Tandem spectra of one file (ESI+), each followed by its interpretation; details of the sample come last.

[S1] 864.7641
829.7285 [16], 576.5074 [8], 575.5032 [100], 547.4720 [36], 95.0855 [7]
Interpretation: Likely formula C53H98O7 ([M+NH4]+, ion C53H102NO7+). Class: Glycerolipids.
Peak assignments: 95.0855 C7H11+; 547.4720 C35H63O4+; 575.5032 C37H67O4+; 829.7285 C53H97O6+ loss of H2O + NH3

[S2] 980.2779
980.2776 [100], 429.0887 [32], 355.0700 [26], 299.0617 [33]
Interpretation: Reads as siloxane background ion.

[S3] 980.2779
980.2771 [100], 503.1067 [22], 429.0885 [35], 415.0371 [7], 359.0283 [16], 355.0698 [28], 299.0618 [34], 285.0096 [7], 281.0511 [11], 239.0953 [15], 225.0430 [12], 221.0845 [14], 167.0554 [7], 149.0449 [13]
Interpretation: Small ions: 149.0449 C5H9O5+.

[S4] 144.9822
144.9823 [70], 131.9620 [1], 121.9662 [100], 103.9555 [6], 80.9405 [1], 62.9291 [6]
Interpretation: Reads as inorganic or metal-containing ion.

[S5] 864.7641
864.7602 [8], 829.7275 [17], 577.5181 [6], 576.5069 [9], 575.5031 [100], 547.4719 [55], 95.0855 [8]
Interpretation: Likely formula C53H98O7 ([M+NH4]+, ion C53H102NO7+). Class: Glycerolipids.
Peak assignments: 95.0855 C7H11+; 547.4719 C35H63O4+; 575.5031 C37H67O4+; 577.5181 C37H69O4+; 829.7275 C53H97O6+ loss of H2O + NH3; 864.7602 C53H102NO7+ precursor

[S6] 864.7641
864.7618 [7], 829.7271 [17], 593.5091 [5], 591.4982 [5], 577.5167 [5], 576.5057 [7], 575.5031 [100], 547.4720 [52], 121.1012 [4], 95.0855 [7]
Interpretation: Likely formula C53H98O7 ([M+NH4]+, ion C53H102NO7+).
Peak assignments: 95.0855 C7H11+; 121.1012 C9H13+; 547.4720 C35H63O4+; 575.5031 C37H67O4+; 591.4982 C37H67O5+; 829.7271 C53H97O6+ loss of H2O + NH3; 864.7618 C53H102NO7+ precursor

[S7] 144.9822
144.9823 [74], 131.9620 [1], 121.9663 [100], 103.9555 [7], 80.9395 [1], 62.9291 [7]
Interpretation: Reads as inorganic or metal-containing ion.

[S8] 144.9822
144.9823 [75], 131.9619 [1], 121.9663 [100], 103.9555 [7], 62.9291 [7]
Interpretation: Reads as inorganic or metal-containing ion.

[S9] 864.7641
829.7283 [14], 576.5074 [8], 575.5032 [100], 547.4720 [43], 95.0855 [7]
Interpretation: Likely formula C53H98O7 ([M+NH4]+, ion C53H102NO7+).
Peak assignments: 95.0855 C7H11+; 547.4720 C35H63O4+; 575.5032 C37H67O4+; 829.7283 C53H97O6+ loss of H2O + NH3

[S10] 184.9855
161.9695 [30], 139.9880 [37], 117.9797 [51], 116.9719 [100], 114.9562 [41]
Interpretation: Reads as inorganic or metal-containing ion.

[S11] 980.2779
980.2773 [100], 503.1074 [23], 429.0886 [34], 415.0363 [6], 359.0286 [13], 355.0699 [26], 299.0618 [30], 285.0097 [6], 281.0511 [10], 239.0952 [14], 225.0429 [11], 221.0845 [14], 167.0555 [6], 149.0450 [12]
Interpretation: Small ions: 149.0450 C5H9O5+.

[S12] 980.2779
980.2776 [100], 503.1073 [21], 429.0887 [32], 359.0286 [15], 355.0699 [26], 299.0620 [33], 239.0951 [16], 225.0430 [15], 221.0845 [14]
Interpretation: Reads as siloxane background ion.

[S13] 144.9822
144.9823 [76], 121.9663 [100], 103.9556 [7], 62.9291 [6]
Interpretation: Reads as inorganic or metal-containing ion.

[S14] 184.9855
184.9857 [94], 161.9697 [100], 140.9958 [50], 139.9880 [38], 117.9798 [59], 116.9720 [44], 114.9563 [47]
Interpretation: Reads as inorganic or metal-containing ion. This scan alone may not settle the call.

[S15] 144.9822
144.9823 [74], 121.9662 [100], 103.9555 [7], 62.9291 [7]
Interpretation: Reads as inorganic or metal-containing ion.

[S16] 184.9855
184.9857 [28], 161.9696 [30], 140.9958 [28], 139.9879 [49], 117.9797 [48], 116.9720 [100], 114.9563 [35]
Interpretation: Reads as inorganic or metal-containing ion. This scan alone may not settle the call.

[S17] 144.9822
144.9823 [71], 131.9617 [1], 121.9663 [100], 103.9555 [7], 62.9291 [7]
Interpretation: Reads as inorganic or metal-containing ion.

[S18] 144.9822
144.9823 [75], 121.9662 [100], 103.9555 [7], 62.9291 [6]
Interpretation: Reads as inorganic or metal-containing ion.

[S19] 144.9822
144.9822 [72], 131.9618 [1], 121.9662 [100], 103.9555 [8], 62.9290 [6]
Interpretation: Reads as inorganic or metal-containing ion.

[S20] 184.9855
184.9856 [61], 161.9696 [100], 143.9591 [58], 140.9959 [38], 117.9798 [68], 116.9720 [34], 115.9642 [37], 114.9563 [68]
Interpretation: Reads as inorganic or metal-containing ion.

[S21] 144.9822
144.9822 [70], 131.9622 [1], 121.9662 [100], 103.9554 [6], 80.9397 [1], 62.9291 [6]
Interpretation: Reads as inorganic or metal-containing ion.

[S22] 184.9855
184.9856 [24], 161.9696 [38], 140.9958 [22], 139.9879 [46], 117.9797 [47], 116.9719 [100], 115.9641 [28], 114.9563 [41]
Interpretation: Reads as inorganic or metal-containing ion.

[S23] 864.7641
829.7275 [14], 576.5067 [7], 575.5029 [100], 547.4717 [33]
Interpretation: Likely formula C53H98O7 ([M+NH4]+, ion C53H102NO7+). Class: Glycerolipids.
Peak assignments: 547.4717 C35H63O4+; 575.5029 C37H67O4+; 829.7275 C53H97O6+ loss of H2O + NH3

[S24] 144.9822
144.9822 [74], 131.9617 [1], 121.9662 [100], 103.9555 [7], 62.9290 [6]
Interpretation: Reads as inorganic or metal-containing ion.

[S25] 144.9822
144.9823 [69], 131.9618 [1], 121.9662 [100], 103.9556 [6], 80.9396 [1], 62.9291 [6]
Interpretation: Reads as inorganic or metal-containing ion.

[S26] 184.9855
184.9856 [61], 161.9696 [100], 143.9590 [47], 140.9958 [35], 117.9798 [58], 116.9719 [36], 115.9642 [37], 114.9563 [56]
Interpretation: Reads as inorganic or metal-containing ion.

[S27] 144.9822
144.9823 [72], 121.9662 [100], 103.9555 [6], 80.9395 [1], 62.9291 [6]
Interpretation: Reads as inorganic or metal-containing ion.

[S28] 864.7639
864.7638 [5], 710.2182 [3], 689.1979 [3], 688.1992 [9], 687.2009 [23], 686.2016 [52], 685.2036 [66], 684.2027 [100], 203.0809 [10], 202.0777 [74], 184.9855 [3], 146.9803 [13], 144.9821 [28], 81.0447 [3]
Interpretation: Ion formula C53H102NO7+; adduct and structure open. This scan alone may not settle the call. Much of the strong signal is not assigned to this ion.

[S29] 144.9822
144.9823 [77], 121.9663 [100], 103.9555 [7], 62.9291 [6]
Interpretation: Reads as inorganic or metal-containing ion.
